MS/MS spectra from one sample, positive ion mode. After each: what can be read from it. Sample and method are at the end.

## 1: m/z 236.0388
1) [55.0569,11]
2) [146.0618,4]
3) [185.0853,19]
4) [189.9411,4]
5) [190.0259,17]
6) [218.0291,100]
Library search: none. No confident formula. Neutral losses: H2O to 218.0291. RT 22.4 min.

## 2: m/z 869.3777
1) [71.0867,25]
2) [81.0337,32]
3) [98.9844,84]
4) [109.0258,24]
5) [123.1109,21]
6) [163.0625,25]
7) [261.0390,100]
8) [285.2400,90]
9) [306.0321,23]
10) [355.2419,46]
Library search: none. No confident formula. By mass alone: 71.0867 C5H11+. RT 22.4 min.

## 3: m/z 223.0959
1) [93.0364,11]
2) [100.0746,15]
3) [149.0249,100] "C8H5O3+ (C4H10O lost)"
4) [204.0406,9]
5) [205.0387,17]
Best ion formula, uncertain: C12H15O4+. RT 22.6 min.
Ranked candidates for C12H14O4 [M+H]+: Diethyl phthalate, CCOC(=O)c1ccccc1C(=O)OCC 0.37 | something else 0.63

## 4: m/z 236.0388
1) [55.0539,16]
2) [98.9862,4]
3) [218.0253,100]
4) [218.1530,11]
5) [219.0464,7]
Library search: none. Candidate ion formulas, none certain: C11H10NO3S+ (59% of fragment height). By mass alone: 55.0539 C4H7+. RT 22.4 min.

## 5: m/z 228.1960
1) [55.0535,20] "C4H7+ (C9H19NO2 lost)"
2) [67.0546,15] "C5H7+ (C8H19NO2 lost)"
3) [81.0701,39] "C6H9+ (C7H17NO2 lost)"
4) [83.0872,21] "C6H11+ (C7H15NO2 lost)"
5) [91.0522,32] "C7H7+ (C6H19NO2 lost)"
6) [95.0844,76] "C7H11+ (C6H15NO2 lost)"
7) [97.1016,41] "C7H13+ (C6H13NO2 lost)"
8) [109.0975,100]
9) [133.0970,22]
10) [151.1447,32]
Ion formula C13H26NO2+; adduct and structure open. RT 22.5 min.

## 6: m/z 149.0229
1) [68.9425,10]
2) [93.0327,34] "C6H5O+ (C2O2 lost)"
3) [121.0275,30] "C7H5O2+ (CO lost)"
4) [149.0242,100] "precursor"
Best ion formula, uncertain: C8H5O3+. RT 22.5 min.

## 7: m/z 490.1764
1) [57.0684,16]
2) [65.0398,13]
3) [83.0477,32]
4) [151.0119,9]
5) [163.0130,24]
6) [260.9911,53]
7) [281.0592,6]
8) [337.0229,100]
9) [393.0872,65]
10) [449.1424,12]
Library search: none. No confident formula. By mass alone: 65.0398 C5H5+, 57.0684 C4H9+. RT 22.6 min.

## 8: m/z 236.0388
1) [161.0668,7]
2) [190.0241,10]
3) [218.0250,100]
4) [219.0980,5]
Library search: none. Candidate ion formulas, none certain: C5H11NNaO8+ (55% of fragment height); C11H10NO3S+ (48% of fragment height). RT 22.7 min.

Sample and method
Source: Streptomyces sp.
Mass spectrometer: 6530A Q-TOF LC/MS
Preparation in this study: Bacterial extracts at 300 ng/uL, 2 uL injection, reverse phase C18 LC, positive electrospray ionization on an Agilent 6530A Q-TOF.
Latitude and longitude as deposited: 18.06 N, 89.48 W
Study: Mexican Actinobacterial Isolates
Tags: Streptomyces, Nocardia, Natural products
